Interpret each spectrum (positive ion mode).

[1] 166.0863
(164.0959, 12)|(153.0692, 5)|(153.0441, 5)|(151.0654, 6)
(150.0501, 8)|(149.0365, 8)|(133.0424, 5)|(121.0842, 13)
(120.0809, 75) = C8H10N+ loss of CH2O2|(107.0433, 8)|(104.0571, 13)|(103.0549, 100) = C8H7+ loss of CH5NO2
Result: C9H12NO2+; most likely C9H11NO2 as [M+H]+. No structure assigned. A better scan would help confirm this. Confidence 0.85. Retention 0.5 min.

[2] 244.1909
(244.1896, 71) = C13H26NO3+ precursor|(242.1683, 8)|(228.1622, 8)|(227.1867, 8)
(226.1811, 100) = C13H24NO2+ loss of H2O|(226.1264, 13)|(224.1596, 11)|(210.1537, 12)
(208.1303, 6)|(188.9719, 6)|(182.0630, 12)|(159.1198, 7)
(153.0670, 6)|(151.0974, 10)|(137.0530, 8)|(135.0843, 6)
(119.0827, 8)|(114.1007, 6)|(111.1062, 7)|(107.0883, 6)
(101.0406, 7)|(97.0618, 8)
Result: Ion formula probably C13H26NO3+. Confidence 0.57. Retention 1.0 min.

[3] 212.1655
(212.1659, 100) = C12H22NO2+ precursor|(195.1557, 11)|(194.1543, 56) = C12H20NO+ loss of H2O|(194.0926, 11)
(176.0265, 5)|(166.1573, 6) = C11H20N+ loss of CH2O2|(154.0854, 8) = C8H12NO2+ loss of C4H10|(148.1095, 7)
(140.0704, 9) = C7H10NO2+ loss of C5H12|(138.0679, 6)|(137.0652, 13)|(136.0752, 15)
(123.0408, 5)|(122.0625, 9)|(122.0389, 7)|(121.0885, 6)
(113.0537, 5)|(111.0818, 7) = C7H11O+ loss of C5H11NO|(109.0660, 6) = C7H9O+ loss of C5H13NO|(108.0822, 16) = C7H10N+ loss of C5H12O2
(95.0901, 5)|(95.0757, 5)
Result: Ion formula probably C12H22NO2+. Confidence 0.55. Retention 1.1 min.

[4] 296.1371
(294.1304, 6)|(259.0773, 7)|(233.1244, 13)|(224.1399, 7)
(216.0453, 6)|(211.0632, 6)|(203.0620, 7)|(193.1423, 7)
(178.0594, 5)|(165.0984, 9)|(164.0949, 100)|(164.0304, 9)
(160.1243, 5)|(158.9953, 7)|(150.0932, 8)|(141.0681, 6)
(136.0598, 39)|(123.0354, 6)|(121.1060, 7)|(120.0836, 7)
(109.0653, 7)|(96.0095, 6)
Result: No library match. No formula scored well. Precursor loses C5H8O4 to 164.0949. Low-mass fragments fit 96.0095 C4H2NO2+. Retention 1.1 min.

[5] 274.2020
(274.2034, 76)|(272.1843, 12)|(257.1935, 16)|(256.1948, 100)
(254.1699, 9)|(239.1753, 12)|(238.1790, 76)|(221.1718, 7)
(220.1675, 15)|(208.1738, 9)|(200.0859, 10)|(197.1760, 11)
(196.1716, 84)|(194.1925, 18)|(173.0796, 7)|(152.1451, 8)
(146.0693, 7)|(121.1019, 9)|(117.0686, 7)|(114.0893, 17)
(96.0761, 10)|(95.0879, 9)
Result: Ion formula probably C14H28NO4+. A better scan would help confirm this. Retention 1.3 min.

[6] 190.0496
(172.0338, 2)|(163.0577, 8)|(162.0999, 2)|(162.0555, 100) = C9H8NO2+ loss of CO
(146.0607, 2)|(144.0430, 14) = C9H6NO+ loss of CH2O2|(134.0599, 10) = C8H8NO+ loss of C2O2|(117.0467, 2)
(116.0501, 16) = C8H6N+ loss of C2H2O3
Result: [M+H]+ of C10H7NO3, probably Kynurenic acid, O=C(O)c1cc(=O)c2ccccc2[nH]1. Class: Quinolines and derivatives. Confidence 0.79. Retention 1.5 min.
Ranked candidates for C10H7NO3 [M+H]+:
  Kynurenic acid, O=C(O)c1cc(=O)c2ccccc2[nH]1: 0.79
  8-hydroxy-2-quinolinecarboxylic acid, O=C(O)c1ccc2cccc(O)c2n1: 0.05
  something else: 0.16

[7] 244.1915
(244.1921, 18) = C13H26NO3+ precursor|(227.1921, 8)|(226.1806, 100) = C13H24NO2+ loss of H2O|(215.0531, 8)
(211.0407, 6)|(209.1712, 7)|(209.1398, 9)|(208.1662, 44)
(205.0452, 6)|(186.1416, 9)|(185.0486, 6)|(184.1039, 9)
(183.0350, 6)|(168.1353, 9)|(161.1023, 6)|(152.0525, 7)
(151.0730, 6)|(145.1008, 7) = C11H13+ loss of C2H13NO3|(126.1285, 6) = C8H16N+ loss of C5H10O3|(105.0725, 7)
(98.0991, 6)|(97.0630, 6) = C6H9O+ loss of C7H17NO2
Result: Ion formula probably C13H26NO3+. Confidence 0.55. Retention 2.1 min.

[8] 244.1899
(231.0562, 6)|(227.1844, 23)|(226.1809, 100) = C13H24NO2+ loss of H2O|(209.1660, 10)
(208.1703, 47) = C13H22NO+ loss of 2 H2O|(208.1357, 9)|(201.0720, 7)|(200.1647, 5) = C11H22NO2+ loss of C2H4O
(199.1059, 6)|(191.1022, 9)|(185.0803, 5)|(180.1771, 8)
(173.0829, 5)|(173.0477, 6)|(154.0634, 9)|(149.0966, 6) = C10H13O+ loss of C3H13NO2
(145.1051, 8)|(144.1068, 6)|(131.0843, 6) = C10H11+ loss of C3H15NO3|(109.0670, 10)
(107.0857, 12) = C8H11+ loss of C5H15NO3|(107.0465, 6)
Result: C13H26NO3+; most likely C13H25NO3 as [M+H]+. No structure assigned. Confidence 0.73. Retention 2.3 min.

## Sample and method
Source given for the study: animalia
MS platform: maXis
Preparation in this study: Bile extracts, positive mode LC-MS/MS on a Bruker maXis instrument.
Material: feces
Method: positive mode LC-MS/MS, maXis
Study: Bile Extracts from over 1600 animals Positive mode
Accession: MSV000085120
